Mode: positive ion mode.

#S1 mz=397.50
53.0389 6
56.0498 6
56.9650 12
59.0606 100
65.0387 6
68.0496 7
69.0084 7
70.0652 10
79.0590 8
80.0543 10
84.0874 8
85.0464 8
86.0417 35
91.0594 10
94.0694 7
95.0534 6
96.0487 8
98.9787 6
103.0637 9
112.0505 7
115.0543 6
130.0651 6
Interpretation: Likely inorganic or metal-containing ion. This scan alone may not settle the call. It comes off at 394 s.

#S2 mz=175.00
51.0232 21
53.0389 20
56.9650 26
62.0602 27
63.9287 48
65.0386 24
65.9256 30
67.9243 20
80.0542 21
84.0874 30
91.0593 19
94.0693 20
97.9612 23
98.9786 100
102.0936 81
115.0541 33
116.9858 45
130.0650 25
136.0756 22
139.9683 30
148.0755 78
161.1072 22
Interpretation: Likely inorganic or metal-containing ion. This scan alone may not settle the call. It comes off at 395 s.

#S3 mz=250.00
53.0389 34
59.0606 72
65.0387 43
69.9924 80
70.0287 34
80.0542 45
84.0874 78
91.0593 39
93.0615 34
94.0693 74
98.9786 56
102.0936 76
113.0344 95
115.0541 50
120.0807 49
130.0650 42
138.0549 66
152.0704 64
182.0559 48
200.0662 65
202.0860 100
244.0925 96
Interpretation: Likely inorganic or metal-containing ion. This scan alone may not settle the call. It comes off at 395 s.

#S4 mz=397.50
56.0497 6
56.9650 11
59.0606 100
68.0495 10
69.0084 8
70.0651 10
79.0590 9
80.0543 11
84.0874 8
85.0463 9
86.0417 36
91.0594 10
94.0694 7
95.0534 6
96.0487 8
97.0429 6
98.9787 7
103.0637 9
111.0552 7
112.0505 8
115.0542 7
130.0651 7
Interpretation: Likely inorganic or metal-containing ion. This scan alone may not settle the call. It comes off at 395 s.

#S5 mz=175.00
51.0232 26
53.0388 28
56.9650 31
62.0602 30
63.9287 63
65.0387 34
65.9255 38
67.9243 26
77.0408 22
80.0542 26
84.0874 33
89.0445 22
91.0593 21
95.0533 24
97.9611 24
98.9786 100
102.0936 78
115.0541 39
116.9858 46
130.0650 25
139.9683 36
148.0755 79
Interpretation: Likely inorganic or metal-containing ion. This scan alone may not settle the call. It comes off at 395 s.

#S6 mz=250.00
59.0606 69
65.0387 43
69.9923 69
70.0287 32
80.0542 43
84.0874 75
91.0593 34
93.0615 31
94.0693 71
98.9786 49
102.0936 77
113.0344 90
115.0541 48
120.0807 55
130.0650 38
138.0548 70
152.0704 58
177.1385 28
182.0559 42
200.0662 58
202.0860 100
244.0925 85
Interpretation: Likely inorganic or metal-containing ion. This scan alone may not settle the call. It comes off at 396 s.

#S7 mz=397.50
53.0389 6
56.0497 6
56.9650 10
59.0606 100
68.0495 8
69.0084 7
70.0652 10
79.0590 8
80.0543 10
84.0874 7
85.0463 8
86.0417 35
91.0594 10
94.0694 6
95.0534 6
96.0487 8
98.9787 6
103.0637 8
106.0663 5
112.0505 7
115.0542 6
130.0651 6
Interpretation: Likely inorganic or metal-containing ion. This scan alone may not settle the call. It comes off at 396 s.

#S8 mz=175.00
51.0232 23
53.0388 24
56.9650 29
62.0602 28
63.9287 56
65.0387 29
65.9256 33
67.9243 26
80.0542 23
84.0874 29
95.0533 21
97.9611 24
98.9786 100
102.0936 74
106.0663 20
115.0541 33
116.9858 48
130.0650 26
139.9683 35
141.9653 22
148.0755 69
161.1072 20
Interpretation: Likely inorganic or metal-containing ion. This scan alone may not settle the call. It comes off at 396 s.

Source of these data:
MS platform: Q Exactive HF-X
Sample metadata: extract: water (water-soluble organic compounds); material: urban dust reference material; run type: standard
Project: MCOH LC-Orbitrap HRMS ESI+ WSOC Dataset
